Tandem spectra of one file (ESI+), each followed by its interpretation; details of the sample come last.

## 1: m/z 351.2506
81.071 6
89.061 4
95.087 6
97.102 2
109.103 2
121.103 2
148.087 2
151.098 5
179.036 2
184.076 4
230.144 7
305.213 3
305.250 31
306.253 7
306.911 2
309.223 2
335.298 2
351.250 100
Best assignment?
Tentative composition C19H36NaO4+. This scan alone may not settle the call. Eluted at 461 s.

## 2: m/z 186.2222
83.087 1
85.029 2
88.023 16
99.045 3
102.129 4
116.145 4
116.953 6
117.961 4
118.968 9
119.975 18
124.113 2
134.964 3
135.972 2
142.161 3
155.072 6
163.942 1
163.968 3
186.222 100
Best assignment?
Tentative composition C12H28N+. This scan alone may not settle the call. Eluted at 468 s.

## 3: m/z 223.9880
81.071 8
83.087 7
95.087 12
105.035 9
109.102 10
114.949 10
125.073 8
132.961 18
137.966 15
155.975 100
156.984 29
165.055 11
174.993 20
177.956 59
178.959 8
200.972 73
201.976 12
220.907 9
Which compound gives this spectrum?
Likely inorganic or metal-containing ion. (p = 0.80). Eluted at 464 s.

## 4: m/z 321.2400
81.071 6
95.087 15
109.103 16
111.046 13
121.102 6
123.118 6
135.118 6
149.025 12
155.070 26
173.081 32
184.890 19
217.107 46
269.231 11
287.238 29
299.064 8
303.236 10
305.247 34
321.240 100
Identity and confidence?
Tentative composition C18H34NaO3+. This scan alone may not settle the call. Eluted at 463 s.

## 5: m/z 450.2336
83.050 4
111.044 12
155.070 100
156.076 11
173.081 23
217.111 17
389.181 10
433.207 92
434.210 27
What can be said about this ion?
Mass differences fit NH3 to 433.207. Likely 1,4,7,14,17,20-hexaoxacyclohexacosane-8,13,21,26-tetrone, O=C1CCCCC(=O)OCCOCCOC(=O)CCCCC(=O)OCCOCCO1 (C20H32O10, [M+NH4]+). Class: Carboxylic acids and derivatives. (p = 0.74). Eluted at 454 s.
Ranked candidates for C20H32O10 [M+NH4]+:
1,4,7,14,17,20-hexaoxacyclohexacosane-8,13,21,26-tetrone, O=C1CCCCC(=O)OCCOCCOC(=O)CCCCC(=O)OCCOCCO1, p=0.74
something else, p=0.26

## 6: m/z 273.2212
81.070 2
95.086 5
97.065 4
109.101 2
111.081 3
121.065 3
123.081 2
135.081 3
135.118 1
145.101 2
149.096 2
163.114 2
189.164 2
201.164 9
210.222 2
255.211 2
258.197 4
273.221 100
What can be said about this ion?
Mass differences fit H2O to 255.211. C19H29O+; most likely C19H28O as [M+H]+. No structure assigned. (p = 0.90). Eluted at 465 s.

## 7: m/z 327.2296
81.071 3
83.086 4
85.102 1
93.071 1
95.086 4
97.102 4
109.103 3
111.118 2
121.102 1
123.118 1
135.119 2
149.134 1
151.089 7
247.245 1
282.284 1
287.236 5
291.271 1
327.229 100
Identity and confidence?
C20H32NaO2+; most likely C20H32O2 as [M+Na]+. No structure assigned. This scan alone may not settle the call. (p = 0.74). Eluted at 463 s.
Ranked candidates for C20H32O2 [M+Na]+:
4-tridecylbenzoic acid, CCCCCCCCCCCCCc1ccc(C(=O)O)cc1, p=0.38
4-(11-methyldodecyl)benzoic acid, CC(C)CCCCCCCCCCc1ccc(C(=O)O)cc1, p=0.03
something else, p=0.59

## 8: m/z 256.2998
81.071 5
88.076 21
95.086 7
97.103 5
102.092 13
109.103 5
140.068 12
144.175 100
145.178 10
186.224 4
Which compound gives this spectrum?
By mass alone: 144.175 C9H22N+. Formula candidates: C17H38N+ 0.63. Eluted at 455 s.

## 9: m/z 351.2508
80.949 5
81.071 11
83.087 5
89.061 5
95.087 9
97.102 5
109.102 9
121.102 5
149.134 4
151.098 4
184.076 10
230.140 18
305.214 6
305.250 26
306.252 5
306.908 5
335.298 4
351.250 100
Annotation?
By mass alone: 109.102 C8H13+, 97.102 C7H13+, 95.087 C7H11+, 83.087 C6H11+, 81.071 C6H9+. Eluted at 467 s.

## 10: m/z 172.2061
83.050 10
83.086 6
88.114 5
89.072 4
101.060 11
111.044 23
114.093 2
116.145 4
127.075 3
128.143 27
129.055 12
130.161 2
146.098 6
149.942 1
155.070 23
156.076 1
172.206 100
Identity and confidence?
Mass differences fit C4H8 to 116.145. Tentative composition C11H26N+. This spectrum alone may not be enough to confirm it. Eluted at 457 s.

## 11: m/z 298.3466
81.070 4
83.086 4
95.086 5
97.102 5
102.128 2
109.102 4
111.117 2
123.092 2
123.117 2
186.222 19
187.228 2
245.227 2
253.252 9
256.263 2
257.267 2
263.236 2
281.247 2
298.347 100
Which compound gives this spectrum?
Tentative composition C20H44N+. This scan alone may not settle the call. Eluted at 458 s.

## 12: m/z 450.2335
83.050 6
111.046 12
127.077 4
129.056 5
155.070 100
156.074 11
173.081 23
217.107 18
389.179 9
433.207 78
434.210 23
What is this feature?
Mass differences fit NH3 to 433.207. Likely 1,4,7,14,17,20-hexaoxacyclohexacosane-8,13,21,26-tetrone, O=C1CCCCC(=O)OCCOCCOC(=O)CCCCC(=O)OCCOCCO1 (C20H32O10, [M+NH4]+). Class: Carboxylic acids and derivatives. (p = 0.74). Eluted at 465 s.
Ranked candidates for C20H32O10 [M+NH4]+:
1,4,7,14,17,20-hexaoxacyclohexacosane-8,13,21,26-tetrone, O=C1CCCCC(=O)OCCOCCOC(=O)CCCCC(=O)OCCOCCO1, p=0.74
something else, p=0.26

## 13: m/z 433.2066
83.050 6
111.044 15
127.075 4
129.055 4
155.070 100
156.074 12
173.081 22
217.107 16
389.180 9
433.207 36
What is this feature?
Tentatively 1,4,7,14,17,20-hexaoxacyclohexacosane-8,13,21,26-tetrone, O=C1CCCCC(=O)OCCOCCOC(=O)CCCCC(=O)OCCOCCO1 (C20H32O10, [M+H]+). Class: Carboxylic acids and derivatives. (p = 0.67). Eluted at 467 s.
Ranked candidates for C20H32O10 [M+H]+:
1,4,7,14,17,20-hexaoxacyclohexacosane-8,13,21,26-tetrone, O=C1CCCCC(=O)OCCOCCOC(=O)CCCCC(=O)OCCOCCO1, p=0.67
something else, p=0.33

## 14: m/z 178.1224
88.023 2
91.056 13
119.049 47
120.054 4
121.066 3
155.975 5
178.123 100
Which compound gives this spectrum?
Mass differences fit C3H9N to 119.049. Tentative composition C11H16NO+. This scan alone may not settle the call. (p = 0.88). Eluted at 457 s.

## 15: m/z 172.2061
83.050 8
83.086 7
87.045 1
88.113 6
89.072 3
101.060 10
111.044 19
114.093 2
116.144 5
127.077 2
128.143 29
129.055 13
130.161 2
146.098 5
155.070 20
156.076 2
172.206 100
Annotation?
Mass differences fit C4H8 to 116.144. Tentative composition C11H26N+. This spectrum alone may not be enough to confirm it. Eluted at 463 s.

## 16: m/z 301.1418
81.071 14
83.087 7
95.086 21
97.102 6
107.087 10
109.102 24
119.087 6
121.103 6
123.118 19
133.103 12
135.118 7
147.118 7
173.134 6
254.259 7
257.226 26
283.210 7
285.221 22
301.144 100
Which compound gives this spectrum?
C16H22NaO4+; most likely C16H22O4 as [M+Na]+. No structure assigned. (p = 0.76). Eluted at 459 s.

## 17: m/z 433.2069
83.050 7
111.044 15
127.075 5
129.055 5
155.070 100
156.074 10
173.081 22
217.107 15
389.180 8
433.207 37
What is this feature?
Tentatively 1,4,7,14,17,20-hexaoxacyclohexacosane-8,13,21,26-tetrone, O=C1CCCCC(=O)OCCOCCOC(=O)CCCCC(=O)OCCOCCO1 (C20H32O10, [M+H]+). Class: Carboxylic acids and derivatives. (p = 0.67). Eluted at 462 s.
Ranked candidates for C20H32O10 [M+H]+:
1,4,7,14,17,20-hexaoxacyclohexacosane-8,13,21,26-tetrone, O=C1CCCCC(=O)OCCOCCOC(=O)CCCCC(=O)OCCOCCO1, p=0.67
something else, p=0.33

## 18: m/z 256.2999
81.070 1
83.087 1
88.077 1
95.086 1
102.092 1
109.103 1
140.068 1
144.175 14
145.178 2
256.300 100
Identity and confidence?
The ion is C17H38N+. This scan alone may not settle the call. (p = 0.97). Eluted at 461 s.

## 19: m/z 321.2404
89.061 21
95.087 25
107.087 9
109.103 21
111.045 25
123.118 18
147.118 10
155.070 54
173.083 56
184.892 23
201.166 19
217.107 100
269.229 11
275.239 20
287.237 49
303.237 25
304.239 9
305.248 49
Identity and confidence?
By mass alone: 123.118 C9H15+, 111.045 C6H7O2+, 109.103 C8H13+, 95.087 C7H11+, 89.061 C4H9O2+. Commonly read as 89.061 (polyethylene glycol unit), though other structures fit. Eluted at 455 s.

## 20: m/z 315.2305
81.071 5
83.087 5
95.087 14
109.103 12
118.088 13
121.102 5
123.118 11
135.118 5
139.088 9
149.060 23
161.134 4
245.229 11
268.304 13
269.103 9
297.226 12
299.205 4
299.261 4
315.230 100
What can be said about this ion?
Tentative composition C19H32NaO2+. This ion alone may not settle the call. Eluted at 457 s.

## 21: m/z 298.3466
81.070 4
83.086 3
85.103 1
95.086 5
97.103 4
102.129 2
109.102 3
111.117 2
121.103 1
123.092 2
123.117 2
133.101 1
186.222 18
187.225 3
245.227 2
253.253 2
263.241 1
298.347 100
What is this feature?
Tentative composition C20H44N+. This scan alone may not settle the call. (p = 0.80). Eluted at 463 s.

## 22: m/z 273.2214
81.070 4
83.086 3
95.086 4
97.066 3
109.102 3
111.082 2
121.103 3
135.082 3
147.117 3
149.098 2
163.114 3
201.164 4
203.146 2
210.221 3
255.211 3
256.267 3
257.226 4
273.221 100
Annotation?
Mass differences fit H2O to 255.211. C19H29O+; most likely C19H28O as [M+H]+. No structure assigned. (p = 0.87). Eluted at 459 s.

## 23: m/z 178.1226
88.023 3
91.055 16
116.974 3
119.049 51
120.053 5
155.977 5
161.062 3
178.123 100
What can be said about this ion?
Mass differences fit C3H9N to 119.049. The ion is C11H16NO+. This scan alone may not settle the call. (p = 0.94). Eluted at 463 s.

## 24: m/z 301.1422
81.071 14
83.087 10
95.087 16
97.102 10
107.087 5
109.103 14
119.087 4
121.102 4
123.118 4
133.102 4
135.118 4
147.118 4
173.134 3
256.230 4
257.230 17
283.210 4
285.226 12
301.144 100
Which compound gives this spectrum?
Tentative composition C18H21O4+. (p = 0.72). Eluted at 465 s.

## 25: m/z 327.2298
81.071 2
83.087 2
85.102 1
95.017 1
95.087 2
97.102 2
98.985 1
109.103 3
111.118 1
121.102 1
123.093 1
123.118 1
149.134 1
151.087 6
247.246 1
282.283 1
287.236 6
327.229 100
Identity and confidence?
C20H32NaO2+; most likely C20H32O2 as [M+Na]+. No structure assigned. This scan alone may not settle the call. (p = 0.73). Eluted at 456 s.
Ranked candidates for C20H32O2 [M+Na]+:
4-tridecylbenzoic acid, CCCCCCCCCCCCCc1ccc(C(=O)O)cc1, p=0.38
4-(11-methyldodecyl)benzoic acid, CC(C)CCCCCCCCCCc1ccc(C(=O)O)cc1, p=0.03
something else, p=0.59

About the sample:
Instrument: Q Exactive
Preparation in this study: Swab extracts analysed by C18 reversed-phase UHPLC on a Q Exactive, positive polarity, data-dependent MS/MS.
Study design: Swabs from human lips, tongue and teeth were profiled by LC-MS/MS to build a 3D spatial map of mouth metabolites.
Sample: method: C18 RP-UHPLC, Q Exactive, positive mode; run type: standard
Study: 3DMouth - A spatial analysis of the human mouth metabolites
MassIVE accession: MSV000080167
